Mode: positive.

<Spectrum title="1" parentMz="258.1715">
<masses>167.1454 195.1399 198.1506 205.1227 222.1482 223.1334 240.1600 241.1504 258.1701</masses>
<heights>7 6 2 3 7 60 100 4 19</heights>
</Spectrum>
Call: Best ion formula, uncertain: C13H24NO4+. (p = 0.78). Retention 841 s.
Annotated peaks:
  m/z 195.1399 C12H19O2+ (loss of CH5NO2)
  m/z 222.1482 C13H20NO2+ (loss of 2 H2O)
  m/z 223.1334 C13H19O3+ (loss of H2O + NH3)
  m/z 240.1600 C13H22NO3+ (loss of H2O)
  m/z 258.1701 C13H24NO4+ (precursor)

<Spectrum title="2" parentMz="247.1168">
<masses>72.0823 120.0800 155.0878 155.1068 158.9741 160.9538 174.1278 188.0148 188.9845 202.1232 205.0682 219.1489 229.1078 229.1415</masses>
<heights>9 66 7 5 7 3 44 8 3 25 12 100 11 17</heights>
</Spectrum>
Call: Losses from the precursor: H2O to 229.1078. Small ions: 72.0823 C4H10N+. Retention 843 s.

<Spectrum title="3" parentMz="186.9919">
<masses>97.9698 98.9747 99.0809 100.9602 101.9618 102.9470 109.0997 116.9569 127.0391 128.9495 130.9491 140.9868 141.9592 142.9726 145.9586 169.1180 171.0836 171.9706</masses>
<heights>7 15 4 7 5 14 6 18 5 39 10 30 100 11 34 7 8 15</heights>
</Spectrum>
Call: Likely inorganic or metal-containing ion. (p = 0.80). Retention 844 s.

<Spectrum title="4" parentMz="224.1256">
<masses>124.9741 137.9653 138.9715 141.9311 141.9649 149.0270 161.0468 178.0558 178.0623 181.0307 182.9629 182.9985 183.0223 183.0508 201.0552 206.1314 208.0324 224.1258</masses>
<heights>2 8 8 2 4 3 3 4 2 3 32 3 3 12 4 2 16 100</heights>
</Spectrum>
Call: Ion formula C10H19NNaO3+; adduct and structure open. This ion alone may not settle the call. Retention 845 s.

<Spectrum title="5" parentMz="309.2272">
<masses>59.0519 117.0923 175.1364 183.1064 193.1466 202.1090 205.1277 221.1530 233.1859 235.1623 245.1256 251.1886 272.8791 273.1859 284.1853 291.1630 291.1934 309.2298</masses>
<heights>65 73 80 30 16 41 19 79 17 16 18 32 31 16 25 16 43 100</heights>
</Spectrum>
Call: Best ion formula, uncertain: C15H33O6+. A better scan would help confirm this. Retention 847 s.

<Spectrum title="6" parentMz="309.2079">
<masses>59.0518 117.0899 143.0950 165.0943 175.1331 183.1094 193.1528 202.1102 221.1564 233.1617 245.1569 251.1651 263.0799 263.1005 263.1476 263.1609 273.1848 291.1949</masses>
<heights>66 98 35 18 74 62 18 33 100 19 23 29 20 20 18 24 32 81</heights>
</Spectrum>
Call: Candidate ion formulas, none certain: C18H29O4+ (40% of fragment height). If C18H29O4+: assigned ions: 291.1949 C18H27O3+, 273.1848 C18H25O2+, 251.1651 C15H23O3+, 221.1564 C14H21O2+, 175.1331 C9H19O3+, 117.0899 C6H13O2+. Retention 848 s.

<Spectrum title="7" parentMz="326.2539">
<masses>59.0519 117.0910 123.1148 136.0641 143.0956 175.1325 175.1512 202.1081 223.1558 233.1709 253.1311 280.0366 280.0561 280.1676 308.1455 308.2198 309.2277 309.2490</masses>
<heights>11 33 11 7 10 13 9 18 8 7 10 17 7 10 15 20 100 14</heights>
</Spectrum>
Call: Best ion formula, uncertain: C15H36NO6+. This ion alone may not settle the call. (p = 0.54). Retention 849 s.
Annotated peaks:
  m/z 117.0910 C6H13O2+
  m/z 175.1325 C9H19O3+ (loss of C6H17NO3)
  m/z 223.1558 C10H23O5+ (loss of C5H13NO)
  m/z 309.2277 C15H33O6+ (loss of NH3)

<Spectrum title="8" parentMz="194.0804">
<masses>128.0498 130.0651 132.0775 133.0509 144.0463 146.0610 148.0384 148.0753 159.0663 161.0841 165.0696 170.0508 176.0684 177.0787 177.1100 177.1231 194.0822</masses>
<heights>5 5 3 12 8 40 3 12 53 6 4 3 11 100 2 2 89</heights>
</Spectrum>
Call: Likely formula C10H11NO3 ([M+H]+, ion C10H12NO3+). (p = 0.71). Retention 850 s.
Annotated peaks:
  m/z 128.0498 C9H6N+ (loss of CH6O3)
  m/z 130.0651 C9H8N+ (loss of CH2O2 + H2O)
  m/z 144.0463 C9H6NO+ (loss of CH6O2)
  m/z 146.0610 C9H8NO+ (loss of CH4O2)
  m/z 148.0753 C9H10NO+ (loss of CH2O2)
  m/z 194.0822 C10H12NO3+ (precursor)

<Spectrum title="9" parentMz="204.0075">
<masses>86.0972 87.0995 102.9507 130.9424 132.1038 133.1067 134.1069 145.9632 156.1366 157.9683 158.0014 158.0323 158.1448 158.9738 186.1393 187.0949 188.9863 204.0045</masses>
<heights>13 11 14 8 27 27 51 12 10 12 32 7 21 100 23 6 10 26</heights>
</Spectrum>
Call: Likely inorganic or metal-containing ion. A better scan would help confirm this. (p = 0.78). Retention 850 s.

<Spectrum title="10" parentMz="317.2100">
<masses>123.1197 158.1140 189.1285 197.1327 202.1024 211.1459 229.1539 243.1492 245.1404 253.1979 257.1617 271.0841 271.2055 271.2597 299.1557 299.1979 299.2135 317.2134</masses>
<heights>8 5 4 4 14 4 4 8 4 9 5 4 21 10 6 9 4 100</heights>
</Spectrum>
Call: Ion formula C20H29O3+; adduct and structure open. Retention 850 s.

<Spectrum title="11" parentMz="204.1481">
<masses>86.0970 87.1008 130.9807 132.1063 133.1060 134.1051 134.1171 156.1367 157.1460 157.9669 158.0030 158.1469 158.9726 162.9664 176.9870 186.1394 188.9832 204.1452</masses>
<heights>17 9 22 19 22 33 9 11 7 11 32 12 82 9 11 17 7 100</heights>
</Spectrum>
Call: Losses from the precursor: H2O to 186.1394. Small ions: 134.1171 C6H16NO2+, 86.0970 C5H12N+. Commonly read as 86.0970 (leucine or isoleucine immonium), though other structures fit. Retention 851 s.

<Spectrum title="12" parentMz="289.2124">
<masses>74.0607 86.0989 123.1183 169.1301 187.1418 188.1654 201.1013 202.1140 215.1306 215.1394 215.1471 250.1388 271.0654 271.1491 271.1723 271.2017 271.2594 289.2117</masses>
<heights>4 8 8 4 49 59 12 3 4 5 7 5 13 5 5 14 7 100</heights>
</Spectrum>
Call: Losses from the precursor: H2O to 271.2017. Small ions: 123.1183 C9H15+, 74.0607 C3H8NO+. Retention 852 s.

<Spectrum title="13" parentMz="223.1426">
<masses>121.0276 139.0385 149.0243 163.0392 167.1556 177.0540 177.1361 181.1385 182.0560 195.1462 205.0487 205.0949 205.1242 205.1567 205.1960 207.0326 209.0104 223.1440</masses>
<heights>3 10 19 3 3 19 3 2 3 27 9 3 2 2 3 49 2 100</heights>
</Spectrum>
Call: Best ion formula, uncertain: C12H19N2O2+. A better scan would help confirm this. Retention 852 s.

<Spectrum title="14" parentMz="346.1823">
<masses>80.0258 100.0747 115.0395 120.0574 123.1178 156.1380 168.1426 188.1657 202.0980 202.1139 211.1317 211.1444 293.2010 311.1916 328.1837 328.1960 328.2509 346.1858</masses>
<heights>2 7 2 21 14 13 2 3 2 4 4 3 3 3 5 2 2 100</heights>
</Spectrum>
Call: Small ions: 123.1178 C9H15+. Retention 853 s.

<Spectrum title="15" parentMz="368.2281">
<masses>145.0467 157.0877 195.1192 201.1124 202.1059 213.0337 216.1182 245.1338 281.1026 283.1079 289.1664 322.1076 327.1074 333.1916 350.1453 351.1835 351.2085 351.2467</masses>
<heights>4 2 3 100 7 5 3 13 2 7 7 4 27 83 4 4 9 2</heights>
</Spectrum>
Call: Losses from the precursor: H2O + NH3 to 333.1916. Candidate ion formulas, none certain: C16H34NO8+ (49% of fragment height). Retention 853 s.

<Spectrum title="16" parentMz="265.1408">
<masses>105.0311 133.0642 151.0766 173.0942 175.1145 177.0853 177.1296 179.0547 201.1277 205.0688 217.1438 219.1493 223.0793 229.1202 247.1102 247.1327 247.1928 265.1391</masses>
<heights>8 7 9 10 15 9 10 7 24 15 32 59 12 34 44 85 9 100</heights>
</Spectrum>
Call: Losses from the precursor: H2O to 247.1327, 2 H2O to 229.1202, CH2O2 + H2O to 201.1277. Retention 854 s.

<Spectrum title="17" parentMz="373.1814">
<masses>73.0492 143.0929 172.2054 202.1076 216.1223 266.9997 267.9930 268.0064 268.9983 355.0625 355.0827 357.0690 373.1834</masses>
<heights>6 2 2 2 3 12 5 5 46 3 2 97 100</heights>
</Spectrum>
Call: Ion formula C16H30NaO8+; adduct and structure open. This ion alone may not settle the call. Some main peaks are unassigned, so the spectrum may be mixed. Retention 854 s.

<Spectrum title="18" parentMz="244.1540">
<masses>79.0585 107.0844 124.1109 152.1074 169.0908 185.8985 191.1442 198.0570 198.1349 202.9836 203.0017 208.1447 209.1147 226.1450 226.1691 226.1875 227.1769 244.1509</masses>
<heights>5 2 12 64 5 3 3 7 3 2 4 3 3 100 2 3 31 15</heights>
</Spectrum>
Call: Best ion formula, uncertain: C12H22NO4+. (p = 0.82). Retention 855 s.
Annotated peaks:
  m/z 124.1109 C8H14N+ (loss of C4H8O4)
  m/z 152.1074 C9H14NO+ (loss of C3H8O3)
  m/z 226.1450 C12H20NO3+ (loss of H2O)

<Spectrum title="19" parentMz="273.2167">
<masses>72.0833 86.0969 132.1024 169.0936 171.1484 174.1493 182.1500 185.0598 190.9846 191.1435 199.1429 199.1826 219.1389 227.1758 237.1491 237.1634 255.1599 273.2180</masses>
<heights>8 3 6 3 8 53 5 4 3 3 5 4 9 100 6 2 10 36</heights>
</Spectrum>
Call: Likely formula C14H28N2O3 ([M+H]+, ion C14H29N2O3+). Likely class: Carboxylic acids and derivatives. (p = 0.76). Retention 855 s.
Annotated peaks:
  m/z 132.1024 C6H14NO2+ (loss of C8H15NO)
  m/z 171.1484 C9H19N2O+ (loss of C5H10O2)
  m/z 174.1493 C9H20NO2+ (loss of C5H9NO)
  m/z 199.1429 C10H19N2O2+ (loss of C4H10O)
  m/z 227.1758 C12H23N2O2+ (loss of C2H6O)
  m/z 273.2180 C14H29N2O3+ (precursor)
Chance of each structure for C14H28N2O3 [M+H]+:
  0.10 CCCCOC(=O)C(NC(=O)C(N)C(C)C)C(C)C (in silico)
  0.90 something else

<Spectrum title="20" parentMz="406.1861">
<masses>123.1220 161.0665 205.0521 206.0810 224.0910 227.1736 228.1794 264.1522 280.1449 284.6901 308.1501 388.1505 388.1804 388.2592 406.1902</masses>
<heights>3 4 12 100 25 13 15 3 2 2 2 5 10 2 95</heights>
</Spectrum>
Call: Not annotated. Retention 856 s.

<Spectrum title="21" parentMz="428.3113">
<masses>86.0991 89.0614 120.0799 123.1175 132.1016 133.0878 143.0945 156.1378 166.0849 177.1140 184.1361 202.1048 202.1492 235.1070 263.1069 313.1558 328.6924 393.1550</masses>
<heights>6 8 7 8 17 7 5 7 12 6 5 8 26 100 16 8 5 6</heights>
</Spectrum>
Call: Small ions: 123.1175 C9H15+, 89.0614 C4H9O2+. Retention 856 s.

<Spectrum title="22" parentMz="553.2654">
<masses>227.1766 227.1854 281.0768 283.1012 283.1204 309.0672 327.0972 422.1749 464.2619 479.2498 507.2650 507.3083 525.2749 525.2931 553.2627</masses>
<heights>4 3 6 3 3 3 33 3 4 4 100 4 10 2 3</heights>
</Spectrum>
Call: Losses from the precursor: CO to 525.2749, CH2O2 to 507.2650. Retention 858 s.

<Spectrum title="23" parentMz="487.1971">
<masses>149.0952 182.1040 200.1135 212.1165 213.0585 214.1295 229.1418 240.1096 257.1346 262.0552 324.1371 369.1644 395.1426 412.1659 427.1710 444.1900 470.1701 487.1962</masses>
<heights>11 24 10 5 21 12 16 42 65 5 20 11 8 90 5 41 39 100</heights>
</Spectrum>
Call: Losses from the precursor: NH3 to 470.1701, HNCO to 444.1900, C2H5NO2 to 412.1659. Retention 864 s.

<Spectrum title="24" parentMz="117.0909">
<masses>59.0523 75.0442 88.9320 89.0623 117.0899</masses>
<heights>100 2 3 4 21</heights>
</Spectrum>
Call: Ion formula C6H13O2+; adduct and structure open. Some main peaks are unassigned, so the spectrum may be mixed. Retention 865 s.

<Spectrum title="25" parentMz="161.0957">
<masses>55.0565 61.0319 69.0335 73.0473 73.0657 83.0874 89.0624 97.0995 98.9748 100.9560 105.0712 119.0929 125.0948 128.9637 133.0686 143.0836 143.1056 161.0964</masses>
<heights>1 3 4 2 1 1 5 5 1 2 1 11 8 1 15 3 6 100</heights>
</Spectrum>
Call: Ion formula C11H13O+; adduct and structure open. A better scan would help confirm this. Retention 866 s.

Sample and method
Mass spectrometer: TripleTOF 5600
Run details: run type: pooled QC; method: TripleTOF 5600+ positive, Phenyl-Hexyl nanoLC
Study: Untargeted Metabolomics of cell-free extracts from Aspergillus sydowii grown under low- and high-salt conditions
